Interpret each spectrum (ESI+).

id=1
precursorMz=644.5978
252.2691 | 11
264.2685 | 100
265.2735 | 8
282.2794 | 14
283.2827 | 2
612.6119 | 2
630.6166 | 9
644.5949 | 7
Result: Formula candidates: C42H78NO3+, score 0.74. The first would be C42H77NO3 as [M+H]+. Under C42H78NO3+: fragments: 282.2794 C18H36NO+, 264.2685 C18H34N+, 252.2691 C17H34N+. Retention 9.7 min.

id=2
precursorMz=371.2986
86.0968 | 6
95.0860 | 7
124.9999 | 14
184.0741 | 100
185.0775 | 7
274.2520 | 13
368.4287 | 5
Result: By mass alone: 95.0860 C7H11+, 86.0968 C5H12N+. Retention 8.8 min.

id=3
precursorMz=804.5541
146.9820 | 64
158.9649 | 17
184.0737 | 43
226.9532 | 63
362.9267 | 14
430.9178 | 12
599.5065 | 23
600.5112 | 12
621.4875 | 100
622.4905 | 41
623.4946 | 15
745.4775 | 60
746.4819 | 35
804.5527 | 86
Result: Ion formula probably C44H80NNaO8P+. (p = 0.77). Retention 12.3 min.
Peak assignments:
- 804.5527: C44H80NNaO8P+ precursor
- 745.4775: C41H71NaO8P+ (C3H9N lost)
- 146.9820: C2H5NaO4P+

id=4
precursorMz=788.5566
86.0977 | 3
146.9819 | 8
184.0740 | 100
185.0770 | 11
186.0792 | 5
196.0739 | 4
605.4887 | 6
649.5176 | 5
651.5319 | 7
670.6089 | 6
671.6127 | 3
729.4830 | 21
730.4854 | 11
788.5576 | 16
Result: Ion formula probably C44H80NNaO7P+. Likely class: Glycerophospholipids. (p = 0.58). Retention 9.6 min.
Peak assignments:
- 788.5576: C44H80NNaO7P+ precursor
- 729.4830: C41H71NaO7P+ (C3H9N lost)
- 146.9819: C2H5NaO4P+

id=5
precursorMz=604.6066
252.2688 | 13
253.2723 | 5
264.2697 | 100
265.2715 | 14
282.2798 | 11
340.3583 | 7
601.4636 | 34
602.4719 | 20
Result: Probably Cer 40:1;O2, C40H79NO3, as [M+H-H2O]+. (p = 0.74). Retention 9.9 min.
Peak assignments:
- 340.3583: C22H46NO+
- 282.2798: C18H36NO+
- 264.2697: C18H34N+
- 252.2688: C17H34N+

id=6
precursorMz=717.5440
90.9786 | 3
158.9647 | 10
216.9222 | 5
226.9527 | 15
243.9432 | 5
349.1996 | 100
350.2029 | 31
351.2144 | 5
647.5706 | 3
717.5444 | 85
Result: Likely formula C45H74O5 ([M+Na]+, ion C45H74NaO5+). Likely class: Steroids and steroid derivatives. (p = 0.81). Retention 11.8 min.
Peak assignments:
- 717.5444: C45H74NaO5+ precursor
- 351.2144: C18H32NaO5+
- 349.1996: C18H30NaO5+
Possible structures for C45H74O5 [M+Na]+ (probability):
- CCCCCC(O)C=CC1C(O)CC(O)C1CC=CCC(=O)OC1CCC2(C)C(=CCC3C2CCC2(C)C(C(C)CCCC(C)C)CCC32)C1 (0.45)
- other (0.55)

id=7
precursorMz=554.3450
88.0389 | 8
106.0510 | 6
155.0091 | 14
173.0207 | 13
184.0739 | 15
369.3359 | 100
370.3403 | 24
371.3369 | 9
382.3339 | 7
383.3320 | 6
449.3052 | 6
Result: Probably LPS 20:0, C26H52NO9P, as [M+H]+. (p = 0.78). Retention 8.4 min.
Peak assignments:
- 369.3359: C23H45O3+ (C3H8NO6P lost)
- 173.0207: C3H10O6P+
- 106.0510: C3H8NO3+
- 88.0389: C3H6NO2+

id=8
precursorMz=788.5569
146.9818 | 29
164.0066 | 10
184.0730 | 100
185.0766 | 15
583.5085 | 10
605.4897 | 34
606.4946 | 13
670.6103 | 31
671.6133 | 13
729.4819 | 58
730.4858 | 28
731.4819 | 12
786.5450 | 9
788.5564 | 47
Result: Ion formula probably C44H80NNaO7P+. (p = 0.58). Retention 10.2 min.
Peak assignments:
- 788.5564: C44H80NNaO7P+ precursor
- 729.4819: C41H71NaO7P+ (C3H9N lost)
- 146.9818: C2H5NaO4P+

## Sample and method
Instrument: maXis
Study design: Untargeted LC-MS/MS of digesta from gut subsections of Kyphosus fish (stomach, midgut, hindgut, pyloric caeca) to describe how gut metabolomes change along the gastrointestinal tract. The design is observational, with five fish sampled at several gut positions, paired with 16S microbiota profiling.
Run type: blank
Method: polar C18, ESI positive, DDA, maXis HD
Study: Fishgut Samples from Kona June 2019
Keywords: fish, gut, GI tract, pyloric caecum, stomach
